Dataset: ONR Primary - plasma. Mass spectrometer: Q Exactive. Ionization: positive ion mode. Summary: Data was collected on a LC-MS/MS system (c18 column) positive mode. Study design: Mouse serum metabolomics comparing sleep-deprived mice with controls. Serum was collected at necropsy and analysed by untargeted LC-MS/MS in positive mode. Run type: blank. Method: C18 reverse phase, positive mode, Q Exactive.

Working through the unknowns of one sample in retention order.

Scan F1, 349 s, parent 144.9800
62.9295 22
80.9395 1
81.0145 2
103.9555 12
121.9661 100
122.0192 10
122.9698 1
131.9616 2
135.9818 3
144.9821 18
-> Reads as inorganic or metal-containing ion. A better scan would help confirm this. (p = 0.78)

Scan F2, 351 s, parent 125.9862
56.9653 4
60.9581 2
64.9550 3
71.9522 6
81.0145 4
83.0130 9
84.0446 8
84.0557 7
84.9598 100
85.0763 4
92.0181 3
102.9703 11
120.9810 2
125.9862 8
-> Reads as calcium adduct ion (CaC3H4NO2+). (p = 0.65)

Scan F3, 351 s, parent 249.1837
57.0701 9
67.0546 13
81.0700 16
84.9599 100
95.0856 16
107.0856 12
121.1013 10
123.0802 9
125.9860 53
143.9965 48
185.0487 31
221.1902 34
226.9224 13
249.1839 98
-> Ion formula probably C16H25O2+. This spectrum alone may not be enough to confirm it. Some main peaks are unassigned, so the spectrum may be mixed.

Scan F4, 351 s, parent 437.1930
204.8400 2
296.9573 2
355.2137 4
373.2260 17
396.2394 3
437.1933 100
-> Ion formula probably C24H30NaO6+. A better scan would help confirm this.

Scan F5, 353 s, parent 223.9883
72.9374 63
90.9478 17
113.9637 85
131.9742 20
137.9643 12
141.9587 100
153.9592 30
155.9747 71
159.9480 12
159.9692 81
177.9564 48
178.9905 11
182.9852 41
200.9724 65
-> Reads as inorganic or metal-containing ion. (p = 0.80)

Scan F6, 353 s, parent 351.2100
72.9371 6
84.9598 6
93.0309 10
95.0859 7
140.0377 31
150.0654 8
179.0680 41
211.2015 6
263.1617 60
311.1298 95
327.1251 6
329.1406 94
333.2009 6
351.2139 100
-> Low-mass fragments fit 95.0859 C7H11+.

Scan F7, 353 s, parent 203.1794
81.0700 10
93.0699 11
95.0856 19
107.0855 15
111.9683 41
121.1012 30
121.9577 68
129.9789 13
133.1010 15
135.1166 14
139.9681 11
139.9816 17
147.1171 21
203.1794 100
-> Composition C15H23+; not identified further. (p = 0.94).
Peak formulas, by exact mass: 203.1794 = C15H23+ (precursor) | 147.1171 = C11H15+ (loss of C4H8) | 135.1166 = C10H15+ (loss of C5H8) | 133.1010 = C10H13+ (loss of C5H10) | 121.1012 = C9H13+ (loss of C6H10) | 107.0855 = C8H11+ (loss of C7H12) | 95.0856 = C7H11+ | 93.0699 = C7H9+ | 81.0700 = C6H9+

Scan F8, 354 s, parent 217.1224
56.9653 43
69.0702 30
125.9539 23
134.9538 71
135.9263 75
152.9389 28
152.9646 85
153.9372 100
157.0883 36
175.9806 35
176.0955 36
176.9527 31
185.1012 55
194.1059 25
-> Ion formula probably C14H17O2+. May be an in-source fragment. Some main peaks are unassigned, so the spectrum may be mixed.

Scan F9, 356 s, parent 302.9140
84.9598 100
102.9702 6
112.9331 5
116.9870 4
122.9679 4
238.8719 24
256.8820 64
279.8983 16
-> Reads as inorganic or metal-containing ion. (p = 0.80)

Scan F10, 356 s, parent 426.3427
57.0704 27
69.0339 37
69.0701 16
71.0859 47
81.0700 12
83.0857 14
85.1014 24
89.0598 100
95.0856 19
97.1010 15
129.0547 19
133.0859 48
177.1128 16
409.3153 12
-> Tentatively CCCCCCCCCOCCOCCOCCOCCOCCOCCO or a related isomer (C21H44O7, [M+NH4]+). (p = 0.52).
Candidates for C21H44O7 [M+NH4]+, with the chance of each: CCCCCCCCCOCCOCCOCCOCCOCCOCCO: 0.41 | CCC(C)CCCCCOCCOCCOCCOCCOCCOCCO (in silico): 0.03 | none of these: 0.56
Peak formulas, by exact mass: 409.3153 = C21H45O7+ (loss of NH3) | 177.1128 = C8H17O4+ | 133.0859 = C6H13O3+ | 129.0547 = C6H9O3+ | 97.1010 = C7H13+ | 95.0856 = C7H11+ | 89.0598 = C4H9O2+ | 85.1014 = C6H13+ | 83.0857 = C6H11+ | 81.0700 = C6H9+ | 71.0859 = C5H11+ | 69.0701 = C5H9+ | 69.0339 = C4H5O+ | 57.0704 = C4H9+

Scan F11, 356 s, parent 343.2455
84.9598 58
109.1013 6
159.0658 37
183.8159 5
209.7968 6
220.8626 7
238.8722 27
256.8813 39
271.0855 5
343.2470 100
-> Ion formula probably C17H36NaO5+. This ion alone may not settle the call.

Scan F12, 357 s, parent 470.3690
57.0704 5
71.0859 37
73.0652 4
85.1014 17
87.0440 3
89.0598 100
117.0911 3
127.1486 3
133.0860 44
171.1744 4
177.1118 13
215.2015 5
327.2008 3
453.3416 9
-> Tentatively CCCCCCCCCOCCOCCOCCOCCOCCOCCOCCO or a related isomer (C23H48O8, [M+NH4]+). Likely class: Organooxygen compounds. (p = 0.52).
Candidates for C23H48O8 [M+NH4]+, with the chance of each: CCCCCCCCCOCCOCCOCCOCCOCCOCCOCCO: 0.41 | CCC(C)CCCCCOCCOCCOCCOCCOCCOCCOCCO (in silico): 0.03 | CC(C)CCCCCCOCCOCCOCCOCCOCCOCCOCCO (in silico): 0.03 | none of these: 0.53
Peak formulas, by exact mass: 453.3416 = C23H49O8+ (loss of NH3) | 215.2015 = C13H27O2+ | 177.1118 = C8H17O4+ | 133.0860 = C6H13O3+ | 89.0598 = C4H9O2+ | 85.1014 = C6H13+ | 71.0859 = C5H11+ | 57.0704 = C4H9+

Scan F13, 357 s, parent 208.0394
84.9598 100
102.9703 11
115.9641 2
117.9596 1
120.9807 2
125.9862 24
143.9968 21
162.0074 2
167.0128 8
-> Reads as calcium adduct ion (CaC7H10N3O2+). (p = 0.80)

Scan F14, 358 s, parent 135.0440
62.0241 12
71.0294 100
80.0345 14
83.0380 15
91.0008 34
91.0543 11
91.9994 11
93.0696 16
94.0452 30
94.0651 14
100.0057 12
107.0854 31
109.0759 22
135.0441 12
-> Ion formula probably C8H7O2+. Some main peaks are unassigned, so the spectrum may be mixed.

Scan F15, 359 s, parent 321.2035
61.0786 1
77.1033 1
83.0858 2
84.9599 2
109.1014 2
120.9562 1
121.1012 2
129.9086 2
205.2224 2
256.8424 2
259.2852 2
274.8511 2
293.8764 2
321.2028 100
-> Ion formula probably C17H30NaO4+. This ion alone may not settle the call.

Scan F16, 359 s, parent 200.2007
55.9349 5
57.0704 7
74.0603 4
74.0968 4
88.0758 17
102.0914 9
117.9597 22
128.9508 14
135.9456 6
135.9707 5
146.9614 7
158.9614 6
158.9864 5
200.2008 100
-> Composition C12H26NO+; not identified further.

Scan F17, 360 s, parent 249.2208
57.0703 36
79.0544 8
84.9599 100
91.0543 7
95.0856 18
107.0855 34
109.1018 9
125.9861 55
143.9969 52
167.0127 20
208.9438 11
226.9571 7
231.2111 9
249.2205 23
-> Composition C17H29O+; not identified further. Some main peaks are unassigned, so the spectrum may be mixed.

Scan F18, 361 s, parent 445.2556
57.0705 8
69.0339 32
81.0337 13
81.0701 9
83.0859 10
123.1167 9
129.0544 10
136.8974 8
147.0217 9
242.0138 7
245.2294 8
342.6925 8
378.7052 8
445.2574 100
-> Ion formula probably C24H38NaO6+. (p = 0.55).
Peak formulas, by exact mass: 445.2574 = C24H38NaO6+ (precursor) | 129.0544 = C6H9O3+ | 123.1167 = C9H15+ | 83.0859 = C6H11+ | 81.0701 = C6H9+ | 81.0337 = C5H5O+ | 69.0339 = C4H5O+ | 57.0705 = C4H9+

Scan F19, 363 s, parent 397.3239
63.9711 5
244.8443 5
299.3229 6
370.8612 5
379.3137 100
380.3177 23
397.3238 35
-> Precursor loses H2O to 379.3137. Ranked ion formulas (unconfirmed): C23H45N2OS+ 0.11.

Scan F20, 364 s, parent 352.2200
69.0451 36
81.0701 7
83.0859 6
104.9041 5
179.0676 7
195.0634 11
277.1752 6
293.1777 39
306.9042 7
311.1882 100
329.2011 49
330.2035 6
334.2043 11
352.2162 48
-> Low-mass fragments fit 83.0859 C6H11+, 81.0701 C6H9+, 69.0451 C3H5N2+.

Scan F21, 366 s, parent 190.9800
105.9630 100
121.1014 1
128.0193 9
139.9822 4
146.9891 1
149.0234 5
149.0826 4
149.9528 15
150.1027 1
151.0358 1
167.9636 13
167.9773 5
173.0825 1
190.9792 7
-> Reads as inorganic or metal-containing ion. (p = 0.80)

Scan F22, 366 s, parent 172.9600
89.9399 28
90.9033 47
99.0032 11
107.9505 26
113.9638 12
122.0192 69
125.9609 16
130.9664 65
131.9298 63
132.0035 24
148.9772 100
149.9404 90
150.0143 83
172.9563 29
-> Reads as inorganic or metal-containing ion. (p = 0.80)

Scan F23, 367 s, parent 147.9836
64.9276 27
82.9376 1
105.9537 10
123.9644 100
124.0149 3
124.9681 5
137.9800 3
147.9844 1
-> Reads as inorganic or metal-containing ion. (p = 0.80)

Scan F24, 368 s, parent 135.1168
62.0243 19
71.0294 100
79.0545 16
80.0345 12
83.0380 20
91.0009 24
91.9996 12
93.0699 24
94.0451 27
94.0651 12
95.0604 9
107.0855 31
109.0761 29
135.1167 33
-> Composition C10H15+; not identified further. Some main peaks are unassigned, so the spectrum may be mixed.

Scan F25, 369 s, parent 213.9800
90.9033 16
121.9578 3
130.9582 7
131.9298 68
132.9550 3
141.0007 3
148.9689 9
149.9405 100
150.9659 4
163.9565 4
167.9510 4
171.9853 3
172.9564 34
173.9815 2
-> Reads as inorganic or metal-containing ion. (p = 0.80)

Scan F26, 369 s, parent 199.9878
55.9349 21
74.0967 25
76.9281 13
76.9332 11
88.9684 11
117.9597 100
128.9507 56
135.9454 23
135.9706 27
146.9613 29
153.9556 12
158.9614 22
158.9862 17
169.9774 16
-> Reads as inorganic or metal-containing ion. (p = 0.80)

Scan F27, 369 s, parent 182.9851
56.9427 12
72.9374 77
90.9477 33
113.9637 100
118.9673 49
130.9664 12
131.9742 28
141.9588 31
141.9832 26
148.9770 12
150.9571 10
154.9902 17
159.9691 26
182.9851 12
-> Reads as inorganic or metal-containing ion. (p = 0.80)

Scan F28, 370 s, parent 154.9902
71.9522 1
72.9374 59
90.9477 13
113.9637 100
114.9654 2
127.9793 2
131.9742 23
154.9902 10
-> Reads as inorganic or metal-containing ion. (p = 0.80)

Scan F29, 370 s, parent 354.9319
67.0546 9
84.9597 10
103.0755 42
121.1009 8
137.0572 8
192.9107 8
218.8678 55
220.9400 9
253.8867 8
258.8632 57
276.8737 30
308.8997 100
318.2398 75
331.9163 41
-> Reads as inorganic or metal-containing ion. (p = 0.80)
